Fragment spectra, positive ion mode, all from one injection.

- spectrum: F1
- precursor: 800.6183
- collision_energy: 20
(184.0723 m/z, 100) C5H15NO4P+
(185.0759 m/z, 9)
(337.2698 m/z, 16)
(337.2836 m/z, 18) C18H42O3P+
(338.2860 m/z, 9) C24H36N+
(341.3039 m/z, 41) C21H41O3+
(342.3072 m/z, 5)
(603.5115 m/z, 8)
(603.5406 m/z, 18)
(604.5505 m/z, 5)
(800.6167 m/z, 14) C45H87NO8P+ (precursor)
Assignment: C45H87NO8P+; most likely C45H86NO8P as [M+H]+. No structure assigned. A better scan would help confirm this. It comes off at 4.8 min.

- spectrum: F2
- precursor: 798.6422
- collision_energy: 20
(135.1180 m/z, 5) C10H15+
(184.0713 m/z, 14)
(245.2290 m/z, 3)
(250.2553 m/z, 9) C17H32N+
(262.2519 m/z, 100) C18H32N+
(263.2536 m/z, 21)
(280.2628 m/z, 9) C18H34NO+
(356.3499 m/z, 5) C22H46NO2+
(588.5802 m/z, 4)
(600.5710 m/z, 37) C40H74NO2+
(601.5762 m/z, 18)
(602.5884 m/z, 10) C40H76NO2+
(603.5626 m/z, 4)
(603.5986 m/z, 3)
(618.5789 m/z, 38) C40H76NO3+
(619.5870 m/z, 13) C44H75O+
(620.5864 m/z, 6)
(780.6030 m/z, 13)
(780.6348 m/z, 35) C46H86NO8+
(781.6326 m/z, 16)
(782.6400 m/z, 6)
Assignment: Tentatively the lipid HexCer 40:2;O3 (C46H87NO9, [M+H]+). It comes off at 4.9 min.

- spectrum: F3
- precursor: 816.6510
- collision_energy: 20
(260.2534 m/z, 6)
(262.2503 m/z, 19)
(262.2598 m/z, 9)
(263.2343 m/z, 4)
(263.2485 m/z, 6)
(280.2617 m/z, 19) C18H34NO+
(281.2632 m/z, 5)
(298.2724 m/z, 14) C18H36NO2+
(356.3517 m/z, 6) C22H46NO2+
(618.5495 m/z, 4)
(618.5819 m/z, 13) C40H76NO3+
(619.5851 m/z, 12) C44H75O+
(636.5619 m/z, 25) C39H74NO5+
(636.5912 m/z, 80) C40H78NO4+
(637.5704 m/z, 15) C40H77O5+
(637.6002 m/z, 40)
(638.6118 m/z, 4)
(654.6035 m/z, 100) C40H80NO5+
(655.6001 m/z, 32) C44H79O3+
(656.6029 m/z, 8)
Assignment: Tentatively the lipid HexCer 40:1;O4 (C46H89NO10, [M+H]+). It comes off at 4.8 min.

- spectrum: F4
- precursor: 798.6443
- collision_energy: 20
(184.0749 m/z, 11) C12H10NO+
(233.2290 m/z, 7)
(245.2303 m/z, 4)
(250.2489 m/z, 4)
(262.2536 m/z, 100) C18H32N+
(263.2576 m/z, 15)
(280.2683 m/z, 9)
(356.3565 m/z, 5)
(589.5786 m/z, 3)
(600.5737 m/z, 36) C40H74NO2+
(601.5772 m/z, 20) C37H77O5+
(602.5757 m/z, 11)
(602.6016 m/z, 3)
(603.5887 m/z, 4)
(618.5776 m/z, 25) C40H76NO3+
(619.5832 m/z, 11)
(780.6322 m/z, 27) C46H86NO8+
(781.6118 m/z, 7) C46H85O9+
(781.6479 m/z, 13)
(782.6308 m/z, 5)
Assignment: Tentatively the lipid HexCer 40:2;O3 (C46H87NO9, [M+H]+). It comes off at 5.0 min.

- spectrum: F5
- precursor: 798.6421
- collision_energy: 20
(184.0719 m/z, 8)
(233.2293 m/z, 5)
(245.2274 m/z, 8) C18H29+
(250.2539 m/z, 6) C17H32N+
(262.2531 m/z, 100) C18H32N+
(263.2558 m/z, 19)
(280.2655 m/z, 4)
(356.3499 m/z, 5) C22H46NO2+
(600.5667 m/z, 35) C40H74NO2+
(601.5681 m/z, 17)
(602.5735 m/z, 8)
(603.5939 m/z, 3)
(618.5770 m/z, 28) C40H76NO3+
(619.5829 m/z, 21) C44H75O+
(780.6294 m/z, 38) C46H86NO8+
(781.6083 m/z, 6)
(781.6367 m/z, 17)
(782.6504 m/z, 6)
Assignment: Tentatively the lipid HexCer 40:2;O3 (C46H87NO9, [M+H]+). It comes off at 5.0 min.

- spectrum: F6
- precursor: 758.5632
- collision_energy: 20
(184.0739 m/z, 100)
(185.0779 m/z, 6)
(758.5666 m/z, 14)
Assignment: Tentatively the lipid PC 34:2 (C42H80NO8P, [M+H]+). It comes off at 4.8 min.

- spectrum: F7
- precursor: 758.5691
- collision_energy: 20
(184.0734 m/z, 100) C5H15NO4P+
(185.0754 m/z, 4)
(758.5658 m/z, 15) C42H81NO8P+ (precursor)
Assignment: Tentatively the lipid PC 34:2 (C42H80NO8P, [M+H]+). It comes off at 4.9 min.

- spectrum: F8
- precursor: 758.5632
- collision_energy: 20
(184.0724 m/z, 100) C5H15NO4P+
(185.0763 m/z, 4)
(758.5671 m/z, 12) C42H81NO8P+ (precursor)
Assignment: Ion formula probably C42H81NO8P+. Class: Glycerophospholipids. It comes off at 4.8 min.

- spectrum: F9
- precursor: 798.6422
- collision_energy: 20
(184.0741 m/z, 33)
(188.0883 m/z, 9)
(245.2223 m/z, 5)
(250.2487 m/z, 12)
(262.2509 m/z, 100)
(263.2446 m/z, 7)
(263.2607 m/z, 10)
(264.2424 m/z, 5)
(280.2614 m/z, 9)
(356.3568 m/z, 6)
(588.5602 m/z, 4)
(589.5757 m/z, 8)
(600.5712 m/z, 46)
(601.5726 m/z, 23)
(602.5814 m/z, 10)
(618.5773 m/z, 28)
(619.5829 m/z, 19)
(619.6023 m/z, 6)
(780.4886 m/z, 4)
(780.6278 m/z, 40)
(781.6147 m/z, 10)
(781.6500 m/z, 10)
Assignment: Mass differences fit H2O to 780.6278, C6H12O6 to 618.5773. It comes off at 4.9 min.

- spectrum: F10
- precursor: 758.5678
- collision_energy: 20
(184.0732 m/z, 100) C5H15NO4P+
Assignment: Likely the lipid PC 34:2 (C42H80NO8P, [M+H]+). It comes off at 4.9 min.

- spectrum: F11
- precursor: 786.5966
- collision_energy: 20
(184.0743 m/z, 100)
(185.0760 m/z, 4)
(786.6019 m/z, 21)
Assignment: The ion is C44H85NO8P+. Class: Glycerophospholipids. A better scan would help confirm this. It comes off at 4.8 min.

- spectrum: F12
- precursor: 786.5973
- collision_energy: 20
(184.0727 m/z, 100) C5H15NO4P+
(185.0759 m/z, 5)
(786.6008 m/z, 9) C44H85NO8P+ (precursor)
Assignment: Ion formula probably C44H85NO8P+. Class: Glycerophospholipids. It comes off at 4.9 min.

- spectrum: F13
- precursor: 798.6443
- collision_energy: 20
(184.0707 m/z, 11)
(184.0822 m/z, 5) C5H14NO6+
(245.2241 m/z, 5) C18H29+
(250.2603 m/z, 4)
(262.2544 m/z, 100) C18H32N+
(263.2492 m/z, 12)
(263.2626 m/z, 17)
(280.2582 m/z, 5)
(356.3570 m/z, 4)
(600.5724 m/z, 36) C40H74NO2+
(600.5999 m/z, 6)
(601.5609 m/z, 7) C40H73O3+
(601.5859 m/z, 11) C41H77O2+
(602.5754 m/z, 6) C36H76NO5+
(602.6044 m/z, 4)
(618.5865 m/z, 29) C40H76NO3+
(619.5630 m/z, 5) C40H75O4+
(619.5923 m/z, 10)
(620.5868 m/z, 5)
(780.6335 m/z, 34) C46H86NO8+
(781.6320 m/z, 18)
(782.6297 m/z, 7)
Assignment: Tentatively the lipid HexCer 40:2;O3 (C46H87NO9, [M+H]+). It comes off at 5.0 min.

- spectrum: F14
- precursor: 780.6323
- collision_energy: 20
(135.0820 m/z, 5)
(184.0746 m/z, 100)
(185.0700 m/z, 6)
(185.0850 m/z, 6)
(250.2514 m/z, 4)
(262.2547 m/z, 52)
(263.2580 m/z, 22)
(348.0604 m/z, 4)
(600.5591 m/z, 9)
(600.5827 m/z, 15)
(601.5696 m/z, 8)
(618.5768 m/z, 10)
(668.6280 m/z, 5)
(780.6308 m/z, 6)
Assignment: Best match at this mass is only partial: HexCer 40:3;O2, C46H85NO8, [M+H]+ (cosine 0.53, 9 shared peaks). It comes off at 5.0 min.

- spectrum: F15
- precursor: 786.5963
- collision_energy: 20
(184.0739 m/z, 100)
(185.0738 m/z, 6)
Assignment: Ion formula probably C44H85NO8P+. It comes off at 4.9 min.

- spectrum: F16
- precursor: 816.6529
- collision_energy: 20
(135.1164 m/z, 5) C10H15+
(245.2212 m/z, 8)
(245.2291 m/z, 3)
(262.2499 m/z, 19)
(263.2527 m/z, 7)
(280.2635 m/z, 28) C18H34NO+
(281.2606 m/z, 11)
(281.2703 m/z, 6)
(298.2613 m/z, 11)
(356.3589 m/z, 8)
(399.3645 m/z, 4)
(601.5958 m/z, 4)
(618.5860 m/z, 21) C40H76NO3+
(619.5729 m/z, 5)
(636.5861 m/z, 80)
(637.5930 m/z, 43) C44H77O2+
(638.6013 m/z, 10)
(654.5351 m/z, 12) C38H72NO7+
(654.6024 m/z, 100) C40H80NO5+
(655.6084 m/z, 57)
(656.6063 m/z, 6)
Assignment: Tentatively the lipid HexCer 40:1;O4 (C46H89NO10, [M+H]+). It comes off at 4.9 min.

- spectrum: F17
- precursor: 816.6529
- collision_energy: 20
(151.1484 m/z, 17) C11H19+
(237.2455 m/z, 5)
(262.2427 m/z, 18)
(262.2567 m/z, 16)
(262.2762 m/z, 8)
(280.2551 m/z, 29)
(280.2746 m/z, 9)
(298.2749 m/z, 16) C18H36NO2+
(417.1916 m/z, 4)
(426.3909 m/z, 6) C26H52NO3+
(618.5620 m/z, 11) C36H76NO6+
(619.5642 m/z, 7) C40H75O4+
(619.5984 m/z, 11) C41H79O3+
(633.5808 m/z, 5) C41H77O4+
(636.5883 m/z, 86) C40H78NO4+
(637.5768 m/z, 14) C40H77O5+
(637.6140 m/z, 33) C41H81O4+
(638.6113 m/z, 6) C40H80NO4+
(654.6014 m/z, 100) C40H80NO5+
(655.5987 m/z, 38) C44H79O3+
(760.6108 m/z, 6)
(798.6023 m/z, 11)
Assignment: C46H90NO10+; most likely C46H89NO10 as [M+H]+. No structure assigned. It comes off at 4.9 min.

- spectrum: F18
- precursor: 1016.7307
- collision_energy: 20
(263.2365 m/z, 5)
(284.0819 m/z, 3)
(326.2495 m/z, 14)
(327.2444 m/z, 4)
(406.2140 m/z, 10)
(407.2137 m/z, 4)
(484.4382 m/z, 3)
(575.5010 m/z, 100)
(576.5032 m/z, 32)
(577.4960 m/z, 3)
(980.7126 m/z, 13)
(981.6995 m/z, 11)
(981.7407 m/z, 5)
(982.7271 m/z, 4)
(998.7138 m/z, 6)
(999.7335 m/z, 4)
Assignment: Mass differences fit H2O + NH3 to 981.6995, 2 H2O to 980.7126. It comes off at 5.0 min.

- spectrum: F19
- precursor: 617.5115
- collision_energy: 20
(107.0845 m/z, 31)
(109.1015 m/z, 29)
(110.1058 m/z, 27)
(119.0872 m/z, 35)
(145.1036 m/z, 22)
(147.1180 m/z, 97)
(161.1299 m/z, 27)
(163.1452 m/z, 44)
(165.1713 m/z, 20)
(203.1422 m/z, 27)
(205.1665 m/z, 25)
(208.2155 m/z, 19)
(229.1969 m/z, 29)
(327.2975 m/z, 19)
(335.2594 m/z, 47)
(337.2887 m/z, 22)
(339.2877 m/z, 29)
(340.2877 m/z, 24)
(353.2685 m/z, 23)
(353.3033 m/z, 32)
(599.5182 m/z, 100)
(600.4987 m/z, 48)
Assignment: Ion formula probably C39H69O5+. It comes off at 4.9 min.

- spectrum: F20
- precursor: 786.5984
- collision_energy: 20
(184.0732 m/z, 100) C5H15NO4P+
(185.0744 m/z, 6)
(786.5898 m/z, 19)
Assignment: Ion formula probably C44H85NO8P+. Class: Glycerophospholipids. It comes off at 4.9 min.

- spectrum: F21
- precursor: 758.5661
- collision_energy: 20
(184.0731 m/z, 100) C5H15NO4P+
(758.5634 m/z, 14) C42H81NO8P+ (precursor)
Assignment: C42H81NO8P+; most likely C42H80NO8P as [M+H]+. No structure assigned. Class: Glycerophospholipids. It comes off at 4.9 min.

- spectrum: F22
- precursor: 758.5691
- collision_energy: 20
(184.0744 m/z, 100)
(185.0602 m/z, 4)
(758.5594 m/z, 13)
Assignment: C42H81NO8P+; most likely C42H80NO8P as [M+H]+. No structure assigned. Class: Glycerophospholipids. It comes off at 4.9 min.

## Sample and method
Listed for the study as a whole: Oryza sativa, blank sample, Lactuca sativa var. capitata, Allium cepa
MS platform: Waters Xevo G2 Q-Tof
Sample metadata: organism: Zingiber officinale; tissue: rhizome
Title: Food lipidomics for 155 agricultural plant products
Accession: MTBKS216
